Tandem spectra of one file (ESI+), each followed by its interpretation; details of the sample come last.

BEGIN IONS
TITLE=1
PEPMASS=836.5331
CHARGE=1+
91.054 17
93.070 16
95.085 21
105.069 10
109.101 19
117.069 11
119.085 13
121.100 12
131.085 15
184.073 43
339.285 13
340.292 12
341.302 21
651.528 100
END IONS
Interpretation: Small ions: 131.085 C10H11+, 121.100 C9H13+, 119.085 C9H11+, 117.069 C9H9+, 109.101 C8H13+, 105.069 C8H9+, 95.085 C7H11+, 93.070 C7H9+, 91.054 C7H7+. Commonly read as 91.054 (benzyl or tropylium), though other structures fit. Retention time: 2674 s.

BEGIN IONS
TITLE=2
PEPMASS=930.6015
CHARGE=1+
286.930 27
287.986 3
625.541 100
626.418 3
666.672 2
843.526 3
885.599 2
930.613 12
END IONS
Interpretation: Ion formula probably C49H89NO13P+. This scan alone may not settle the call. Confidence 0.70. Retention time: 2688 s.
Annotated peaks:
286.930 = C4H2NO12P+•
625.541 = C38H73O6+
930.613 = C49H89NO13P+ precursor

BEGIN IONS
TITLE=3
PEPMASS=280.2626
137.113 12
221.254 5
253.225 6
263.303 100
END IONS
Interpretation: Ion formula probably C18H34NO+. Much of the strong signal is not assigned to this ion. Retention time: 2741 s.

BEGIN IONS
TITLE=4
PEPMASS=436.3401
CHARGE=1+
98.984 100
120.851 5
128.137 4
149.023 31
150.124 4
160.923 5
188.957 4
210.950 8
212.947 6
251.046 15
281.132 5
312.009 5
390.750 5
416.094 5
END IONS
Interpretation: Ion formula probably C26H46NO4+. Retention time: 2749 s.

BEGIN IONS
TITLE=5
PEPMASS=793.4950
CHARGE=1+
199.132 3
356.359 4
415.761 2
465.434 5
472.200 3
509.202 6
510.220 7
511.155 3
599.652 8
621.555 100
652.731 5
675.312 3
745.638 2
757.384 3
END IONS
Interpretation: Likely formula C42H75O10P ([M+Na]+, ion C42H75NaO10P+). Class: Glycerophospholipids. This scan alone may not settle the call. Confidence 0.90. Retention time: 2754 s.

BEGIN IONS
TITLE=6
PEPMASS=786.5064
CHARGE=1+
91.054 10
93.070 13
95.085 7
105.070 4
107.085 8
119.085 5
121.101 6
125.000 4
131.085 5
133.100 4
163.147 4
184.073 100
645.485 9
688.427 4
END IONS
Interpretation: Ion formula probably C45H73NO8P+. This scan alone may not settle the call. Confidence 0.73. Retention time: 2782 s.
Annotated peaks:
91.054 = C7H7+
93.070 = C7H9+
95.085 = C7H11+
105.070 = C8H9+
107.085 = C8H11+
119.085 = C9H11+
121.101 = C9H13+
131.085 = C10H11+
184.073 = C5H15NO4P+

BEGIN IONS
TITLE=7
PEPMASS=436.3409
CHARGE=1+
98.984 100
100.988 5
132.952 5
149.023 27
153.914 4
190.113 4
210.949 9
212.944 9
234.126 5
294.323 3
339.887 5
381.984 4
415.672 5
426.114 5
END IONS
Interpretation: Ion formula probably C26H46NO4+. Much of the strong signal is not assigned to this ion. Retention time: 2813 s.

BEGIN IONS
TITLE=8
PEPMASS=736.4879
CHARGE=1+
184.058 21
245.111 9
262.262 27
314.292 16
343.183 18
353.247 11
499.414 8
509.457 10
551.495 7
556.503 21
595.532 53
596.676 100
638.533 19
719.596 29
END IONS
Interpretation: Ion formula C41H71NO8P+; adduct and structure open. This scan alone may not settle the call. Retention time: 2820 s.

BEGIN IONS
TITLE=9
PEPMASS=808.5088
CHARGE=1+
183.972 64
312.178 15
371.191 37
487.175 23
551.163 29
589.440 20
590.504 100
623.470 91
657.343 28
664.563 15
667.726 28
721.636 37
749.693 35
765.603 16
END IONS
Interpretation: Ion formula C44H75NO10P+; adduct and structure open. This scan alone may not settle the call. Retention time: 2826 s.

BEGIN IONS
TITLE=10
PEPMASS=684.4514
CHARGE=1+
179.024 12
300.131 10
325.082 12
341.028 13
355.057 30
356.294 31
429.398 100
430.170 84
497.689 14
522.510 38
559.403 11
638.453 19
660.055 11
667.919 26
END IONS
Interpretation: Likely siloxane background ion. This scan alone may not settle the call. Confidence 0.93. Retention time: 2851 s.

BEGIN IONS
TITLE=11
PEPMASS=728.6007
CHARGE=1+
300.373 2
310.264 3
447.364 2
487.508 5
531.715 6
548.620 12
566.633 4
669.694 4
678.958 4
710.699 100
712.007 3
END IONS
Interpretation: Ion formula probably C42H82NO8+. Another ion of the same compound would help confirm this. Much of the strong signal is not assigned to this ion. Retention time: 2873 s.

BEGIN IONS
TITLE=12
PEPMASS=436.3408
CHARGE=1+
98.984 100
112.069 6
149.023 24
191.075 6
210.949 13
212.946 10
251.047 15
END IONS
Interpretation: Ion formula probably C26H46NO4+. Much of the strong signal is not assigned to this ion. Retention time: 2881 s.

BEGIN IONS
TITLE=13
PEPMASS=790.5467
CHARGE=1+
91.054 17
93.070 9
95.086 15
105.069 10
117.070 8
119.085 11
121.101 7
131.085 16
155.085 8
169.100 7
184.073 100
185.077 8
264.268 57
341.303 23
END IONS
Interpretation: Small ions: 169.100 C13H13+, 155.085 C12H11+, 131.085 C10H11+, 121.101 C9H13+, 119.085 C9H11+, 117.070 C9H9+, 105.069 C8H9+, 95.086 C7H11+, 93.070 C7H9+, 91.054 C7H7+. Commonly read as 91.054 (benzyl or tropylium), though other structures fit. Retention time: 2883 s.

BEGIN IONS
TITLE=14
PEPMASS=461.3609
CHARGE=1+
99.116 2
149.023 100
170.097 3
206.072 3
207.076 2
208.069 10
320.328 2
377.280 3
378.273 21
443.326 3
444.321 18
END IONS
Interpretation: Likely formula C29H48O4 ([M+H]+, ion C29H49O4+). Class: Benzene and substituted derivatives. Confidence 0.95. Retention time: 2886 s.
Possible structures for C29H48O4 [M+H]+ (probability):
1-O-decyl 2-O-undecyl benzene-1,2-dicarboxylate, CCCCCCCCCCCOC(=O)c1ccccc1C(=O)OCCCCCCCCCC: 0.16
CCCCCCCCCCCCCCOC(=O)c1ccccc1C(=O)OC(C(C)C)C(C)C: 0.11
2-O-heptan-2-yl 1-O-tetradecyl benzene-1,2-dicarboxylate, CCCCCCCCCCCCCCOC(=O)c1ccccc1C(=O)OC(C)CCCCC: 0.09
CCCCCCCCCCCCCCOC(=O)c1ccccc1C(=O)OC(C)CCC(C)C: 0.05
1-O-octyl 2-O-tridecyl benzene-1,2-dicarboxylate, CCCCCCCCCCCCCOC(=O)c1ccccc1C(=O)OCCCCCCCC: 0.04
none of these: 0.55
Annotated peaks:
149.023 = C8H5O3+

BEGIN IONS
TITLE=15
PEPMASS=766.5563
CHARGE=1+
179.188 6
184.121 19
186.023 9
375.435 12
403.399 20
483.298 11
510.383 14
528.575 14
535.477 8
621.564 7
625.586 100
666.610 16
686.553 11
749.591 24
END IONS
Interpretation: Ion formula probably C40H81NO10P+. This scan alone may not settle the call. Retention time: 2930 s.

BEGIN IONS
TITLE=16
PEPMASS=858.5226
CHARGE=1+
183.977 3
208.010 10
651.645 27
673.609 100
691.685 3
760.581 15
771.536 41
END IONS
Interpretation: Ion formula C46H78NNaO10P+; adduct and structure open. This scan alone may not settle the call. Much of the strong signal is not assigned to this ion. Retention time: 2937 s.

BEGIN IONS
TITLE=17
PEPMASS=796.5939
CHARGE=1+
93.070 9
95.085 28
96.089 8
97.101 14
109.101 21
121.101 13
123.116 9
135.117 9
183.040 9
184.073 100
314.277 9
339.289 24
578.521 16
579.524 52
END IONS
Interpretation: Small ions: 135.117 C10H15+, 123.116 C9H15+, 121.101 C9H13+, 109.101 C8H13+, 97.101 C7H13+, 95.085 C7H11+, 93.070 C7H9+. Retention time: 2950 s.

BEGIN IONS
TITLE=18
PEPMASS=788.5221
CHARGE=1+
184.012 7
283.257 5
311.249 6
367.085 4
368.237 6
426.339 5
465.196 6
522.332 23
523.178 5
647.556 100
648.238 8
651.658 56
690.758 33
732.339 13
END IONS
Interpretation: Ion formula C45H75NO8P+; adduct and structure open. Class: Glycerophospholipids. This scan alone may not settle the call. Confidence 0.97. Retention time: 2958 s.
Annotated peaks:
368.237 = C27H30N+
522.332 = C29H49NO5P+

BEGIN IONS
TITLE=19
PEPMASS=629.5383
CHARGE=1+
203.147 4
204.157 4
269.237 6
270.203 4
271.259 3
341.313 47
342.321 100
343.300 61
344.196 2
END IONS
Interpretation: Ion formula probably C41H71O4+. The selected precursor is its M+2 isotope peak. Retention time: 2962 s.

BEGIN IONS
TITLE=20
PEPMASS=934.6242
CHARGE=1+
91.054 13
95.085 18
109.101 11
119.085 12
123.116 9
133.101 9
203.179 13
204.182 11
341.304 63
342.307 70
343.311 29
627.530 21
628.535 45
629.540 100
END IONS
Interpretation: Small ions: 133.101 C10H13+, 123.116 C9H15+, 119.085 C9H11+, 109.101 C8H13+, 95.085 C7H11+, 91.054 C7H7+. Retention time: 2973 s.

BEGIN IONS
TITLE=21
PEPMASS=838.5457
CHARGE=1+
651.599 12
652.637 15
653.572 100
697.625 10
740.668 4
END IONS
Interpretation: Ion formula probably C46H79NO10P+. The selected precursor is its M+2 isotope peak. Retention time: 2975 s.

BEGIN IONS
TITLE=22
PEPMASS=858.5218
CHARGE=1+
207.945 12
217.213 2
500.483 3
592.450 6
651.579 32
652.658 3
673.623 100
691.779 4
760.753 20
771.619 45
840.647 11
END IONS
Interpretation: Ion formula C46H78NNaO10P+; adduct and structure open. This scan alone may not settle the call. Much of the strong signal is not assigned to this ion. Retention time: 3007 s.

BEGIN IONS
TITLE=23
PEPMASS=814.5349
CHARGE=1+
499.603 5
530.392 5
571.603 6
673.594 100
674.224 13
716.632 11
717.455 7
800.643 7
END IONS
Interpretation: Ion formula probably C47H77NO8P+. Much of the strong signal is not assigned to this ion. Retention time: 3046 s.

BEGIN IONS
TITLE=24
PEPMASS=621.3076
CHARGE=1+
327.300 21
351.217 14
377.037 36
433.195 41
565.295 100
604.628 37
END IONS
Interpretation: Ion formula C33H51O7P2+; adduct and structure open. This scan alone may not settle the call. Retention time: 3060 s.

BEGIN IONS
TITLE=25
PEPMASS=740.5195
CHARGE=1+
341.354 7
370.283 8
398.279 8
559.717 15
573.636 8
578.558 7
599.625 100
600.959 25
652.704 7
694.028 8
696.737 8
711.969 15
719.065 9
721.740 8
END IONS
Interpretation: Ion formula probably C41H75NO8P+. Retention time: 3066 s.

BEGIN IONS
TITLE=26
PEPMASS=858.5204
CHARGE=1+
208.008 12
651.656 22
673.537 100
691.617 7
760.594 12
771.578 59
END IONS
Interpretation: Ion formula C46H78NNaO10P+; adduct and structure open. This scan alone may not settle the call. Retention time: 3069 s.

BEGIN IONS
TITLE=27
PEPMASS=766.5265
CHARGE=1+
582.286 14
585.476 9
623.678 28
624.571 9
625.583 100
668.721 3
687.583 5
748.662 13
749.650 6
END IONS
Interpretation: Ion formula C43H75NO8P+; adduct and structure open. The selected precursor is its M+2 isotope peak. Retention time: 3110 s.

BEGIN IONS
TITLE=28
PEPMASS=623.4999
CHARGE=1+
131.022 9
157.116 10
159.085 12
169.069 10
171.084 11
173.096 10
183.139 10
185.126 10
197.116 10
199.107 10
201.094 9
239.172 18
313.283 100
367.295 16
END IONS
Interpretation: Ion formula C41H67O4+; adduct and structure open. This scan alone may not settle the call. Much of the strong signal is not assigned to this ion. Retention time: 3115 s.

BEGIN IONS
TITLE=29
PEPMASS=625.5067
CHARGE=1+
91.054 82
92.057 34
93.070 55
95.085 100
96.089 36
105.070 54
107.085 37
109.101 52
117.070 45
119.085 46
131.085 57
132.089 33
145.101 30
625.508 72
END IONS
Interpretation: Small ions: 145.101 C11H13+, 131.085 C10H11+, 119.085 C9H11+, 117.070 C9H9+, 109.101 C8H13+, 107.085 C8H11+, 105.070 C8H9+, 95.085 C7H11+, 93.070 C7H9+, 91.054 C7H7+. Commonly read as 91.054 (benzyl or tropylium), though other structures fit. Retention time: 3128 s.

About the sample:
Organism or sample type: Mus musculus
Mass spectrometer: LTQ Orbitrap Velos
Extract: MPLEx chloroform/methanol, lipid phase
Strain: C57BL/6J
Material: brain cortex
Method: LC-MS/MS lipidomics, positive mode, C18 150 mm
Treatment: mock (PBS)
Time: 6 days
Project: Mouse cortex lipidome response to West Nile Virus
